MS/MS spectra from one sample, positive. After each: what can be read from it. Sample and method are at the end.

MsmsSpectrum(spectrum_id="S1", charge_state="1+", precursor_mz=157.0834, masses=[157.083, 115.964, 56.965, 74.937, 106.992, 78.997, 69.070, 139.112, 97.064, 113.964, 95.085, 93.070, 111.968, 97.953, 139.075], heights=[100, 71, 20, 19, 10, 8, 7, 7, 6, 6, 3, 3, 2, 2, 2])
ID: Ion formula C6H14NaO3+; adduct and structure open. Another ion of the same compound would help confirm this. Some main peaks are unassigned, so the spectrum may be mixed. Retention 9.1 min.

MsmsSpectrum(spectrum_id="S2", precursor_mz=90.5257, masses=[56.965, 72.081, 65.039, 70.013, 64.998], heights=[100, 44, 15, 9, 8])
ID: No confident match or formula. Retention 9.1 min.

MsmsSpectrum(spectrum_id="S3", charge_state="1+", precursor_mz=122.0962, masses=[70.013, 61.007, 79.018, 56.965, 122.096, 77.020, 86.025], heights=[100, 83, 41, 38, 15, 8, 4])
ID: Ion formula probably C8H12N+. This spectrum alone may not be enough to confirm it. Some main peaks are unassigned, so the spectrum may be mixed. Retention 9.0 min.

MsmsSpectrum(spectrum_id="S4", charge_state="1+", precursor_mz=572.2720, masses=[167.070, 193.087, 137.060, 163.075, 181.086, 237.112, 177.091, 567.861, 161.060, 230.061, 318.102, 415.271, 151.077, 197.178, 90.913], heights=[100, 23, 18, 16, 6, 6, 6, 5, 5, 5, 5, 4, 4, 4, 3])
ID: Tentatively Ssioriside, COc1cc(CC(CO)C(COC2OCC(O)C(O)C2O)Cc2cc(OC)c(O)c(OC)c2)cc(OC)c1O or a related isomer (C27H38O12, [M+NH4]+). A better scan would help confirm this. (p = 0.50). Retention 9.0 min.
Candidates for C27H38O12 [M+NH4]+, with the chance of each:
- Ssioriside, COc1cc(CC(CO)C(COC2OCC(O)C(O)C2O)Cc2cc(OC)c(O)c(OC)c2)cc(OC)c1O (36%)
- not listed (64%)
Fragment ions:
- 137.060 C8H9O2+
- 161.060 C10H9O2+
- 163.075 C10H11O2+
- 167.070 C9H11O3+
- 177.091 C11H13O2+
- 181.086 C10H13O3+
- 193.087 C11H13O3+
- 237.112 C13H17O4+
- 318.102 C9H20NO11+

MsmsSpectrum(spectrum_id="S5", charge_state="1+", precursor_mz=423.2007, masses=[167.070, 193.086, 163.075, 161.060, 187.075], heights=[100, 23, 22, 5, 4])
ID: [M+H]+ of C22H30O8; best candidate, uncertain: 5,5'-Dimethoxysecoisolariciresinol, COc1cc(CC(CO)C(CO)Cc2cc(OC)c(O)c(OC)c2)cc(OC)c1O. Class: Dibenzylbutane lignans. (p = 0.54). Retention 9.1 min.
Candidates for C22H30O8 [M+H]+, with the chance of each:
- 5,5'-Dimethoxysecoisolariciresinol, COc1cc(CC(CO)C(CO)Cc2cc(OC)c(O)c(OC)c2)cc(OC)c1O (54%)
- COc1cc(CC(O)C(O)CC(O)CCc2cc(OC)c(O)c(OC)c2)ccc1O (4%)
- not listed (42%)
Fragment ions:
- 161.060 C10H9O2+
- 163.075 C10H11O2+
- 167.070 C9H11O3+
- 193.086 C11H13O3+

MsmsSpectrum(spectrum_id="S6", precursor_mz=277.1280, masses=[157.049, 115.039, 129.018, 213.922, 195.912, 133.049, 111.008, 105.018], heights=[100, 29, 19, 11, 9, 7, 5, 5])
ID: [M+H]+ of C12H20O7; best candidate, uncertain: Triethyl citrate, CCOC(=O)CC(O)(CC(=O)OCC)C(=O)OCC. Class: Carboxylic acids and derivatives. (p = 0.62). Retention 9.0 min.
Candidates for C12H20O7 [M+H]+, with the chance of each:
- Triethyl citrate, CCOC(=O)CC(O)(CC(=O)OCC)C(=O)OCC (62%)
- triethyl 1-hydroxypropane-1,2,3-tricarboxylate, CCOC(=O)CC(C(=O)OCC)C(O)C(=O)OCC (3%)
- 2,5-diethoxy-3-ethoxycarbonyl-5-oxopentanoic acid, CCOC(=O)CC(C(=O)OCC)C(OCC)C(=O)O (3%)
- not listed (32%)
Fragment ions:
- 105.018 C3H5O4+
- 111.008 C5H3O3+
- 115.039 C5H7O3+
- 129.018 C5H5O4+
- 133.049 C5H9O4+
- 157.049 C7H9O4+

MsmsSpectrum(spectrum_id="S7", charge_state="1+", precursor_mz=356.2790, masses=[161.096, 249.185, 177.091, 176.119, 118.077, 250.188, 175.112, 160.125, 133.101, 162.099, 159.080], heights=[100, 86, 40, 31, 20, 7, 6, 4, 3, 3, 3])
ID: [M+NH4]+ of C20H34O4; best candidate, uncertain: 1,4-bis(2-tert-butylperoxypropan-2-yl)benzene, CC(C)(C)OOC(C)(C)c1ccc(C(C)(C)OOC(C)(C)C)cc1. (p = 0.57). Retention 9.0 min.
Candidates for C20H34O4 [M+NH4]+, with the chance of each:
- 1,4-bis(2-tert-butylperoxypropan-2-yl)benzene, CC(C)(C)OOC(C)(C)c1ccc(C(C)(C)OOC(C)(C)C)cc1 (57%)
- not listed (43%)
Fragment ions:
- 118.077 C9H10+•
- 161.096 C11H13O+
- 175.112 C12H15O+
- 176.119 C12H16O+•
- 177.091 C11H13O2+

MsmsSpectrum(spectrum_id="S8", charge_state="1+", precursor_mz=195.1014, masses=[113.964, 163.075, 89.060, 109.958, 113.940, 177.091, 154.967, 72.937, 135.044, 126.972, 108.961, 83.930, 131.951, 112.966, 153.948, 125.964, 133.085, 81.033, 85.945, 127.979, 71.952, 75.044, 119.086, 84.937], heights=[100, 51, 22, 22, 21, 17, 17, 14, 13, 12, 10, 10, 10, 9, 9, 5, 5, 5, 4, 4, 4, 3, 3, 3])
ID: Ion C11H15O3+, likely [M+H]+ of C11H14O3; structure open. Some main peaks are unassigned, so the spectrum may be mixed. Retention 9.1 min.

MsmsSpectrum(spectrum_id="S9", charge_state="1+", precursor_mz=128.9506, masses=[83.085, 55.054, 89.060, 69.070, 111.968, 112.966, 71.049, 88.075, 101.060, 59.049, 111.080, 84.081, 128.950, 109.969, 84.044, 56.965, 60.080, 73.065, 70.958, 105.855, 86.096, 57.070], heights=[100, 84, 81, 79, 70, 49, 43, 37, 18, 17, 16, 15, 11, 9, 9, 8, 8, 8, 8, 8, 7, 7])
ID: No confident match or formula. Retention 9.0 min.

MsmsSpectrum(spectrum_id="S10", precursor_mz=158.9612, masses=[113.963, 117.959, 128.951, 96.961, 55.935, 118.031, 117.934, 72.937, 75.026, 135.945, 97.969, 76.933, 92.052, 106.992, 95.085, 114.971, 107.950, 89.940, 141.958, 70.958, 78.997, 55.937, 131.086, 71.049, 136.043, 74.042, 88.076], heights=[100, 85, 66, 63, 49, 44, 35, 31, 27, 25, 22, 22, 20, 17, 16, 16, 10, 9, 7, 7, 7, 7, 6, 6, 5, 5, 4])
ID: Reads as inorganic or metal-containing ion. (p = 0.80). Retention 9.0 min.

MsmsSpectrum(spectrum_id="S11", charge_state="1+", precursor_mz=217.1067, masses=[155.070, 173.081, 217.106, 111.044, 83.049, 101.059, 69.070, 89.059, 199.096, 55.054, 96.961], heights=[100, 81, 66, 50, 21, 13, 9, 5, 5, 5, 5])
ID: [M+H]+ of C10H16O5; best candidate, uncertain: Lactone G (AA-DEG), O=C1CCCCC(=O)OCCOCCO1. (p = 0.62). Retention 9.1 min.
Candidates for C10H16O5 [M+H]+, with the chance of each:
- Lactone G (AA-DEG), O=C1CCCCC(=O)OCCOCCO1 (62%)
- not listed (38%)
Fragment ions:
- 55.054 C4H7+
- 69.070 C5H9+
- 83.049 C5H7O+
- 89.059 C4H9O2+
- 101.059 C5H9O2+
- 111.044 C6H7O2+
- 155.070 C8H11O3+
- 173.081 C8H13O4+
- 199.096 C10H15O4+
- 217.106 C10H17O5+ precursor

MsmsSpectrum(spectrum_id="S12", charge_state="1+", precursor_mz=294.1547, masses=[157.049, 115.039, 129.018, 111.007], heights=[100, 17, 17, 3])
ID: Likely Triethyl citrate, CCOC(=O)CC(O)(CC(=O)OCC)C(=O)OCC (C12H20O7, [M+NH4]+). Class: Carboxylic acids and derivatives. (p = 0.88). Retention 9.0 min.
Candidates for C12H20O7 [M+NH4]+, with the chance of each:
- Triethyl citrate, CCOC(=O)CC(O)(CC(=O)OCC)C(=O)OCC (88%)
- not listed (12%)
Fragment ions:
- 115.039 C5H7O3+
- 129.018 C5H5O4+
- 157.049 C7H9O4+

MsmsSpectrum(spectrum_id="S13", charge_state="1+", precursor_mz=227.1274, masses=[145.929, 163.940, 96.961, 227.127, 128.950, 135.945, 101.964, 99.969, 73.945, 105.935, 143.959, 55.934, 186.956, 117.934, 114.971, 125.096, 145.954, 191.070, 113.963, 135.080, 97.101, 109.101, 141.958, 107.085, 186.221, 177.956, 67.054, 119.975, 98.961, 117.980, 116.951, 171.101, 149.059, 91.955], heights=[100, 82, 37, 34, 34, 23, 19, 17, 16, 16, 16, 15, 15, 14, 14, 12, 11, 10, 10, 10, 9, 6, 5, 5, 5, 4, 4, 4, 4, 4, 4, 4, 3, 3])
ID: Reads as inorganic or metal-containing ion. (p = 0.80). Retention 9.1 min.

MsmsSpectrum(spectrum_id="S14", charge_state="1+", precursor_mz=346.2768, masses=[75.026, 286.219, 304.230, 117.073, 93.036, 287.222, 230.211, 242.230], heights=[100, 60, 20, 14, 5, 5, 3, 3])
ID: Ranked ion formulas (unconfirmed): C19H40NO2S+, score 0.33. Losses from the precursor: C3H6 to 304.230. Retention 9.0 min.

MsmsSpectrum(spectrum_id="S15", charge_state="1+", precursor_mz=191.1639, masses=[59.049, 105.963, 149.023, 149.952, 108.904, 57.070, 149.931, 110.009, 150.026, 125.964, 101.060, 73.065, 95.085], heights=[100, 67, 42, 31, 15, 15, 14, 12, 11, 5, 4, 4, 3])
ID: Ion C10H23O3+, likely [M+H]+ of C10H22O3; structure open. Some main peaks are unassigned, so the spectrum may be mixed. Retention 9.0 min.

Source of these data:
The study covers: Aspergillaceae sp., Meruliaceae sp.
Mass spectrometer: Q Exactive Plus
Method: reverse phase LC-MS/MS, Q Exactive Plus
Extract: ethanol swab extract
Material: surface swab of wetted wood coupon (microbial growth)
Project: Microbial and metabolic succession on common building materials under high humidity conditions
Tags: metabolomics, built environment, wood
